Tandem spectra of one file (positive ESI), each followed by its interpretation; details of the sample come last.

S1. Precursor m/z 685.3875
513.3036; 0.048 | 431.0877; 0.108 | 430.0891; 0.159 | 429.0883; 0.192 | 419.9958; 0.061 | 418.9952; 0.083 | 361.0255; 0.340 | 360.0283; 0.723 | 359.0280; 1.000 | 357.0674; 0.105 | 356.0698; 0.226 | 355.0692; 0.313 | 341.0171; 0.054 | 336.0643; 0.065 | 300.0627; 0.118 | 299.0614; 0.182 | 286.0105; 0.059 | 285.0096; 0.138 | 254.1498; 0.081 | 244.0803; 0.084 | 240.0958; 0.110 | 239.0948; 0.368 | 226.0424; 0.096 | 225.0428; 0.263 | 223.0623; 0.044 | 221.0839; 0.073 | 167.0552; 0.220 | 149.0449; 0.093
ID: Reads as siloxane background ion. Observed at 4.3 min.

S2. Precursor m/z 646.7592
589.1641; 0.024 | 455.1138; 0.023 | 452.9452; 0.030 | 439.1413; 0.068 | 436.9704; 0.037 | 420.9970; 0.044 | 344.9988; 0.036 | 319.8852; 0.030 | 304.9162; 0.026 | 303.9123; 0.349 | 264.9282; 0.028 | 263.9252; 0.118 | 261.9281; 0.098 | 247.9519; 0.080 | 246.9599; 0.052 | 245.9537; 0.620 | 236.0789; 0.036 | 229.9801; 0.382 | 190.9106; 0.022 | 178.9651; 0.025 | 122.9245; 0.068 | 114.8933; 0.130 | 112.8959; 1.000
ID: Reads as inorganic or metal-containing ion. Observed at 1.9 min.

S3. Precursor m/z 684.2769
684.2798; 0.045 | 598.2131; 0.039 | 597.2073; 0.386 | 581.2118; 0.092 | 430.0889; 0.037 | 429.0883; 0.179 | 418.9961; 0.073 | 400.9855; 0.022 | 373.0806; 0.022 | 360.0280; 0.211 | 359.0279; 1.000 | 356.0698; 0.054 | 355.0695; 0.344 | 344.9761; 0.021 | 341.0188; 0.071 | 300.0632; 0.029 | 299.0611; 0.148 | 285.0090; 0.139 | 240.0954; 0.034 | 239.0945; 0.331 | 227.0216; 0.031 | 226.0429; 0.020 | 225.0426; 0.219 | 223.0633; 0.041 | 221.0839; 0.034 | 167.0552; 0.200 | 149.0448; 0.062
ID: Reads as siloxane background ion. Observed at 3.8 min.

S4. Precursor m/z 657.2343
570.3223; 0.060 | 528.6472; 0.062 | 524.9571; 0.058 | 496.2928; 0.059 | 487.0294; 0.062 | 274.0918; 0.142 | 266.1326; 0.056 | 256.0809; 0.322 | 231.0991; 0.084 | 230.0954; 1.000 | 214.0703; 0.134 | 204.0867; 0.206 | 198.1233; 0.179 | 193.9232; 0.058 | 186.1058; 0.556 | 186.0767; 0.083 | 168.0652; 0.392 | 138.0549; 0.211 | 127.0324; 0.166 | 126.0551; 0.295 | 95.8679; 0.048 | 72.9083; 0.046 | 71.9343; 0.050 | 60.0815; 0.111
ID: Ion formula C25H41N2O18+; adduct and structure open. Observed at 2.0 min.

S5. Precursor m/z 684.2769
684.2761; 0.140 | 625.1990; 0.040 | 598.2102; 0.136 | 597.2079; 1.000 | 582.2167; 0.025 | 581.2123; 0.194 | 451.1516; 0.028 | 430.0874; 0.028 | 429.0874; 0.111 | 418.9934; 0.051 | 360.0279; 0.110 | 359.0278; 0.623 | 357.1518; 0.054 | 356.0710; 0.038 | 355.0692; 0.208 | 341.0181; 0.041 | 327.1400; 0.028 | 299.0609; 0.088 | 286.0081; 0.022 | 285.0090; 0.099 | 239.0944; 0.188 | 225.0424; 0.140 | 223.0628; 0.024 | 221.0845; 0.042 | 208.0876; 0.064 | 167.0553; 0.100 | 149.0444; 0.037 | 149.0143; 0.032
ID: Reads as siloxane background ion. Observed at 3.8 min.

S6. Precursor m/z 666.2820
487.4576; 0.023 | 482.5589; 0.028 | 463.2019; 0.206 <C17H35O14+> | 445.1955; 0.025 | 359.1479; 0.023 | 344.1786; 0.025 | 329.1330; 0.028 | 320.1447; 0.385 <C12H22N3O7+> | 313.1390; 0.025 | 302.1346; 0.135 <C12H20N3O6+> | 301.1380; 0.111 <C11H19N5O5+•> | 257.1129; 0.182 <C11H17N2O5+> | 239.1028; 0.041 <C11H15N2O4+> | 192.1055; 0.044 | 191.1024; 1.000 <C7H15N2O4+> | 186.0760; 0.084 <C8H12NO4+> | 174.0770; 0.025 | 173.0918; 0.308 <C7H13N2O3+> | 168.0651; 0.072 <C8H10NO3+> | 144.0655; 0.076 <C6H10NO3+> | 138.0547; 0.219 <C7H8NO2+> | 130.0499; 0.024 | 128.0706; 0.334 <C6H10NO2+> | 126.0548; 0.146 <C6H8NO2+> | 116.0705; 0.026 | 102.0554; 0.028 | 84.0449; 0.049 <C4H6NO+> | 83.0893; 0.022
ID: [M+H]+ of C26H43N5O15; a weak lead is CC(=O)NC1C(O)OC(CO)C(O)C1OC(C)C(=O)NC(C)C(=O)NC(CCC(=O)NC(CCCC(N)C(=O)O)C(=O)O)C(=O)O or something close to it. Likely class: Saccharolipids. Observed at 2.3 min.
Possible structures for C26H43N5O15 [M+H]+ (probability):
CC(=O)NC1C(O)OC(CO)C(O)C1OC(C)C(=O)NC(C)C(=O)NC(CCC(=O)NC(CCCC(N)C(=O)O)C(=O)O)C(=O)O: 0.53
CC(=O)NC(C=O)C(OC(C)C(=O)NC(C)C(=O)NC(CCC(=O)NC(CCCC(N)C(=O)O)C(=O)O)C(=O)O)C(O)C(O)CO: 0.10
CC(=O)NC1C(O)OC(CO)C(OC(C)C(=O)NC(C)C(=O)NC(CCC(=O)NC(CCCC(N)C(=O)O)C(=O)O)C(=O)O)C1O: 0.05
CC(=O)NC1C(O)OC(CO)C(O)C1OC(C)C(=O)NC(C)C(=O)NC(CCC(=O)O)C(=O)NC(CCCC(N)C(=O)O)C(=O)O: 0.03
something else: 0.29

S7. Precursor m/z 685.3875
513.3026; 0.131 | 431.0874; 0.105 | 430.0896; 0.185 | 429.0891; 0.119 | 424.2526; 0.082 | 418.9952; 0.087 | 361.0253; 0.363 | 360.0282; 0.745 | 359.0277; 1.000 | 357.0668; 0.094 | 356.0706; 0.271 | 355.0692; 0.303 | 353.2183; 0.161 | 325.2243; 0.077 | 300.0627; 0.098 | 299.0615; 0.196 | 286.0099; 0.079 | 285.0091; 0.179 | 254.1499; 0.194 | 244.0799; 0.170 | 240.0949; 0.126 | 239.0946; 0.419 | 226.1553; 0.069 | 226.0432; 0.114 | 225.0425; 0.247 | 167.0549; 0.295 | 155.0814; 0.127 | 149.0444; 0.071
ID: Reads as siloxane background ion. Observed at 4.2 min.

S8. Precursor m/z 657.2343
274.0921; 0.252 <C11H16NO7+> | 256.0811; 0.498 <C11H14NO6+> | 230.0954; 1.000 | 214.0702; 0.115 <C9H12NO5+> | 204.0867; 0.258 <C8H14NO5+> | 198.1239; 0.119 | 186.1056; 0.455 | 186.0757; 0.191 <C8H12NO4+> | 168.0652; 0.820 <C8H10NO3+> | 162.8193; 0.066 | 138.0548; 0.290 <C7H8NO2+> | 128.8870; 0.079 | 127.0321; 0.144 | 126.0549; 0.485 <C6H8NO2+> | 88.0058; 0.060 | 60.0815; 0.097 <C3H10N+>
ID: Ion formula C25H41N2O18+; adduct and structure open. Observed at 2.0 min.

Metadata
Sample origin: Spirulina
Acquired on: Orbitrap Fusion
Run details: material: cyanobacterial culture
Dataset: Microcystis cobalamin chemotyping
Repository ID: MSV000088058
